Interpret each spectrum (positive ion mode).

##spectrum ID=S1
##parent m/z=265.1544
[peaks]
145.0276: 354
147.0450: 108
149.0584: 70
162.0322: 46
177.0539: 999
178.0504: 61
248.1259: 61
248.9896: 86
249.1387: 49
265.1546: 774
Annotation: Tentatively Feruloylputrescine, COc1cc(C=CC(=O)NCCCCN)ccc1O or a related isomer (C14H20N2O3, [M+H]+). Class: Cinnamic acids and derivatives. Confidence 0.58. Eluted at 99 s.
Structure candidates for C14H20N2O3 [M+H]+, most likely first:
  Feruloylputrescine, COc1cc(C=CC(=O)NCCCCN)ccc1O 0.41
  COc1ccc(C=CC(=O)NCCCCN)cc1O 0.35
  other 0.24
Annotated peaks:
  248.1259: C14H18NO3+ (NH3 lost)
  178.0504: C9H8NO3+ (C5H13N lost)
  177.0539: C10H9O3+ (C4H12N2 lost)
  149.0584: C9H9O2+
  147.0450: C9H7O2+
  145.0276: C9H5O2+

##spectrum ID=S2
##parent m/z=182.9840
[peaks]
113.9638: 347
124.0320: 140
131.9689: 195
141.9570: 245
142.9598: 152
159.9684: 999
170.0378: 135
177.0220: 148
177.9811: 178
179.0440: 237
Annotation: Likely inorganic or metal-containing ion. A better scan would help confirm this. Confidence 0.77. Eluted at 115 s.

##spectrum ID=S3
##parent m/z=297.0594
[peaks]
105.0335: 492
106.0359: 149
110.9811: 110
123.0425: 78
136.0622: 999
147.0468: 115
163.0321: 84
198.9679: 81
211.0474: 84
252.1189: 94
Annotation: Tentative composition C13H13O8+. A better scan would help confirm this. Some main peaks are unassigned, so the spectrum may be mixed. Eluted at 89 s.

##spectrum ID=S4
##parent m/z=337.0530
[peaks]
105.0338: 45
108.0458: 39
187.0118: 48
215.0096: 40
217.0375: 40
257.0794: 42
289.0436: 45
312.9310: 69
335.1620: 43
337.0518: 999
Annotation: Composition C13H14NaO9+; not identified further. This ion alone may not settle the call. Eluted at 104 s.

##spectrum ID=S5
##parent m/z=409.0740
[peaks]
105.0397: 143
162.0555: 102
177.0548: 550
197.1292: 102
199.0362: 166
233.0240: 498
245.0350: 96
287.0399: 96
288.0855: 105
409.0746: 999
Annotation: Tentative composition C16H18NaO11+. Confidence 0.58. Eluted at 109 s.
Structure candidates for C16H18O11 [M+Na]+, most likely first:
  O-Feruloylgalactaric acid, COc1cc(C=CC(=O)OC(C(=O)O)C(O)C(O)C(O)C(=O)O)ccc1O 0.20
  other 0.80
Annotated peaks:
  409.0746: C16H18NaO11+ (precursor)
  287.0399: C11H11O9+
  199.0362: C10H8NaO3+
  177.0548: C10H9O3+

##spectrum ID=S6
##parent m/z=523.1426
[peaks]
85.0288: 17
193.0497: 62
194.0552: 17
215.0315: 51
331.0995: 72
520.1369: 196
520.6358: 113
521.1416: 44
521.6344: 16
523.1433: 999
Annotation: Composition C22H28NaO13+; not identified further. Eluted at 107 s.

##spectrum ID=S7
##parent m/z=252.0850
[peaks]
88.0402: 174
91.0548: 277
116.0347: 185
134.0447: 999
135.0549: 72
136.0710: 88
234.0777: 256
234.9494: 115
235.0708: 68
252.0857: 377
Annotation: [M+H]+ of C12H13NO5, probably Phenylacetylaspartic acid, O=C(O)CC(NC(=O)Cc1ccccc1)C(=O)O. Class: Carboxylic acids and derivatives. Confidence 0.84. Eluted at 114 s.
Structure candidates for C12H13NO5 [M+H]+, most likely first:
  Phenylacetylaspartic acid, O=C(O)CC(NC(=O)Cc1ccccc1)C(=O)O 0.84
  other 0.16
Annotated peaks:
  252.0857: C12H14NO5+ (precursor)
  234.0777: C12H12NO4+ (H2O lost)
  134.0447: C4H8NO4+ from *NC(CC(=O)O)C(=O)O
  116.0347: C4H6NO3+
  91.0548: C7H7+ benzyl/tropylium
  88.0402: C3H6NO2+

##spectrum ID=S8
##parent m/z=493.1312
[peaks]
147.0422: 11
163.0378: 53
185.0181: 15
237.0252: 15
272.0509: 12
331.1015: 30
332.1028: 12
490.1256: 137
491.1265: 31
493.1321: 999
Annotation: Composition C21H26NaO12+; not identified further. Eluted at 100 s.

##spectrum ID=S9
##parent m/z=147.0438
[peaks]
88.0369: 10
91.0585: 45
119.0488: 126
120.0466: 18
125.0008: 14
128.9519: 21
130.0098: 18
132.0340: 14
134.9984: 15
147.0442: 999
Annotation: Composition C9H7O2+; not identified further. A better scan would help confirm this. Eluted at 88 s.

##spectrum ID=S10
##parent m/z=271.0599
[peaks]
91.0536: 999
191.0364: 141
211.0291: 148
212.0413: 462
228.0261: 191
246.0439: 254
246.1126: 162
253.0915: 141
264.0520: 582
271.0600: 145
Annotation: Tentative composition C13H12NaO5+. This ion alone may not settle the call. Some main peaks are unassigned, so the spectrum may be mixed. Eluted at 112 s.

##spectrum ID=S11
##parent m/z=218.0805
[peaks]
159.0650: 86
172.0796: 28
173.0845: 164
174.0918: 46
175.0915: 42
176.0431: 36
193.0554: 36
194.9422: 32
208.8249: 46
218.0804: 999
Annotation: C12H12NO3+; most likely C12H11NO3 as [M+H]+. No structure assigned. Eluted at 101 s.

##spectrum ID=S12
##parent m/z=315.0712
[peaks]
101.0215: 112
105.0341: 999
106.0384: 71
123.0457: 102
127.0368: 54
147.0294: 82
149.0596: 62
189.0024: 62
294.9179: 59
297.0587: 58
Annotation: Tentatively 2-benzoyloxy-3,4,5-trihydroxyhexanedioic acid, O=C(OC(C(=O)O)C(O)C(O)C(O)C(=O)O)c1ccccc1 (C13H14O9, [M+H]+). Confidence 0.60. Eluted at 104 s.
Structure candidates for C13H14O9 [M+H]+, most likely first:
  2-benzoyloxy-3,4,5-trihydroxyhexanedioic acid, O=C(OC(C(=O)O)C(O)C(O)C(O)C(=O)O)c1ccccc1 0.60
  other 0.40
Annotated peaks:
  297.0587: C13H13O8+ (H2O lost)
  189.0024: C6H5O7+
  149.0596: C9H9O2+
  147.0294: C5H7O5+
  105.0341: C7H5O+

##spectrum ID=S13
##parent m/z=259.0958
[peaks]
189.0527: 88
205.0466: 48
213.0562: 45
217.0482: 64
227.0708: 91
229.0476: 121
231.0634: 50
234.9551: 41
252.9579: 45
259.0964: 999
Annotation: Tentative composition C15H15O4+. Confidence 0.87. Eluted at 91 s.
Structure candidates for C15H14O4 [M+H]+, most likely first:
  5-Methoxyseselin, COc1cc2c(c3oc(=O)ccc13)C=CC(C)(C)O2 0.07
  4-methoxy-8,8-dimethylpyrano[2,3-f]chromen-2-one, COc1cc(=O)oc2c3c(ccc12)OC(C)(C)C=C3 0.05
  other 0.88
Annotated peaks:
  259.0964: C15H15O4+ (precursor)
  231.0634: C13H11O4+ (C2H4 lost)
  229.0476: C13H9O4+ (C2H6 lost)
  227.0708: C14H11O3+ (CH4O lost)
  217.0482: C12H9O4+ (C3H6 lost)
  213.0562: C13H9O3+ (C2H6O lost)
  189.0527: C11H9O3+ (C4H6O lost)

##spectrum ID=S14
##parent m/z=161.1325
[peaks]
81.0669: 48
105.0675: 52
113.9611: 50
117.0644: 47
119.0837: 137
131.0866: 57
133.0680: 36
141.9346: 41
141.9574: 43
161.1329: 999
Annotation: Tentative composition C12H17+. Eluted at 117 s.

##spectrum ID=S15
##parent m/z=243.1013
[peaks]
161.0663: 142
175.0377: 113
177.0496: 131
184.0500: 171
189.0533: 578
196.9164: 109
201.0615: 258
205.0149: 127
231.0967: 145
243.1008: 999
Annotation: Tentative composition C15H15O3+. Some main peaks are unassigned, so the spectrum may be mixed. Eluted at 95 s.

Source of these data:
Organism: Citrus sinensis
MS platform: maXis 4G
Study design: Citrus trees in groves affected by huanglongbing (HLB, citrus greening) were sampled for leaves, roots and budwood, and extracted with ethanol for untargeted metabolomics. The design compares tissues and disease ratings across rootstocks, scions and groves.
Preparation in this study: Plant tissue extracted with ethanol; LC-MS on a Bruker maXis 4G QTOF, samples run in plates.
Genotype: rootstock: Sour Orange
Strain: Parson Brown
Health: Sick
Hlb disease rating: 3
Material: Roots
Title: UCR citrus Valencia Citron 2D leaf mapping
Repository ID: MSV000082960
